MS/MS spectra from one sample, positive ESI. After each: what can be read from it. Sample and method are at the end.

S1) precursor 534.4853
strong (>30%): 280.2622 [C18H34NO+]
medium (5-30%): 62.0605 [C2H8NO+] 67.0545 [C5H7+] 69.0702 [C5H9+] 81.0700 [C6H9+] 83.0858 [C6H11+] 93.0699 [C7H9+] 95.0855 [C7H11+] 97.1011 [C7H13+] 121.1008 [C9H13+] 135.1163 [C10H15+] 298.2719 [C18H36NO2+]
weak (<5%): 55.0548 57.0704 [C4H9+] 60.0812 109.1011 123.1166 281.2466
Interpretation: C34H64NO3+; most likely C34H63NO3 as [M+H]+. No structure assigned. Retention time: 1401 s.

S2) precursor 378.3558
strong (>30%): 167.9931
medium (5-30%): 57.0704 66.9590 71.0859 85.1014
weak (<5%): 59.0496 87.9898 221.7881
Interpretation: Fragments with one fitting formula: 85.1014 C6H13+, 71.0859 C5H11+, 57.0704 C4H9+. No confident formula. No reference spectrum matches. Retention time: 1436 s.

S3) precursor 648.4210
strong (>30%): 184.0726 [C5H15NO4P+] 507.4387 [C32H59O4+]
medium (5-30%): 57.0704 [C4H9+] 69.0703 [C5H9+] 81.0700 [C6H9+] 83.0857 [C6H11+] 95.0856 [C7H11+] 97.1013 [C7H13+] 109.1011 [C8H13+] 110.0710 121.1009 [C9H13+] 123.1164 [C9H15+] 156.0759 648.4207 [precursor]
weak (<5%): 71.0860 [C5H11+] 86.0967 [C5H12N+] 111.1166 [C8H15+] 135.1162 [C10H15+]
Interpretation: Tentative composition C33H63NO9P+. Class: Glycerophospholipids. Retention time: 1429 s.

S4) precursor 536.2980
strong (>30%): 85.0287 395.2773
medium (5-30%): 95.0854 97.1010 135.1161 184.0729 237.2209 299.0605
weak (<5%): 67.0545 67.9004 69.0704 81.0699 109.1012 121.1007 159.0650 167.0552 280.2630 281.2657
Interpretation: Ranked ion formulas (unconfirmed): C32H42NO6+ (84% of fragment height); C25H47NO9P+ (84% of fragment height). Under C32H42NO6+: assigned ions: 280.2630 C18H34NO+, 237.2209 C16H29O+, 167.0552 C5H11O6+, 135.1161 C10H15+, 97.1010 C7H13+, 95.0854 C7H11+, 85.0287 C4H5O2+, 81.0699 C6H9+, 69.0704 C5H9+, 67.0545 C5H7+. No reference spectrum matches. Retention time: 1438 s.

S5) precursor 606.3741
strong (>30%): 109.1011 [C8H13+] 184.0725 [C5H15NO4P+] 250.2518 [C17H32N+] 251.2550 332.2231 333.2269 [C17H33O6+] 334.2222 [C16H32NO6+] 465.3549 [C28H49O5+]
medium (5-30%): 67.0547 [C5H7+] 81.0701 [C6H9+] 83.0856 [C6H11+] 95.0854 [C7H11+] 97.1012 [C7H13+] 135.1164 [C10H15+] 150.0216 155.1060 [C9H15O2+] 173.1167 [C9H17O3+] 252.2587
Interpretation: Tentative composition C30H57NO9P+. Class: Glycerophospholipids. Retention time: 1435 s.

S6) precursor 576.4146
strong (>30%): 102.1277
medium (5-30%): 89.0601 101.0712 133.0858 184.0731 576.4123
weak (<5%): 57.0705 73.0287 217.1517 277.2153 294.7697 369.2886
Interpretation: Fragments with one fitting formula: 133.0858 C6H13O3+, 102.1277 C6H16N+, 101.0712 C4H9N2O+, 89.0601 C4H9O2+. No confident formula. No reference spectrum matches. Retention time: 1402 s.

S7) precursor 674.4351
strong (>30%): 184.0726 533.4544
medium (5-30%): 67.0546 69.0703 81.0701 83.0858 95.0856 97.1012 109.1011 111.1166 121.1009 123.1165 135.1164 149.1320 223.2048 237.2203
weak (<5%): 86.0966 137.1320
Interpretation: Ranked ion formulas (unconfirmed): C35H65NO9P+ (100% of fragment height). Under C35H65NO9P+: fragments: 533.4544 C34H61O4+, 237.2203 C16H29O+, 223.2048 C15H27O+, 184.0726 C5H15NO4P+, 149.1320 C11H17+, 137.1320 C10H17+, 135.1164 C10H15+, 123.1165 C9H15+, 121.1009 C9H13+, 111.1166 C8H15+, 109.1011 C8H13+, 97.1012 C7H13+, 95.0856 C7H11+, 86.0966 C5H12N+, 83.0858 C6H11+, 81.0701 C6H9+, 69.0703 C5H9+, 67.0546 C5H7+. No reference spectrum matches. Retention time: 1435 s.

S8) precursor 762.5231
strong (>30%): 104.0706 [C4H10NO2+] 561.4856 [C36H65O4+]
medium (5-30%): 56.0500 [C3H6N+] 67.0547 [C5H7+] 69.0703 [C5H9+] 81.0702 [C6H9+] 83.0856 [C6H11+] 95.0853 [C7H11+] 97.1012 [C7H13+] 109.1008 [C8H13+] 115.0868 121.1010 [C9H13+] 135.1167 [C10H15+] 184.0724 [C5H15NO4P+] 237.2212 [C16H29O+]
weak (<5%): 70.0654 [C4H8N+] 107.0855 [C8H11+] 111.1167 [C8H15+]
Interpretation: Tentative composition C40H77NO10P+. This ion alone may not settle the call. Retention time: 1412 s.

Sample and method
Source: Olleya marilimosa
Mass spectrometer: Q Exactive Plus
Preparation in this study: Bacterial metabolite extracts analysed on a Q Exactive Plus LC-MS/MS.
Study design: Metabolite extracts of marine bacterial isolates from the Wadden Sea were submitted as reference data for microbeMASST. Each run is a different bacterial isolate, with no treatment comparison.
Setting: Wadden Sea isolate
Material: bacterial metabolite extract
Project: microbeMASST submission MPI Bremen
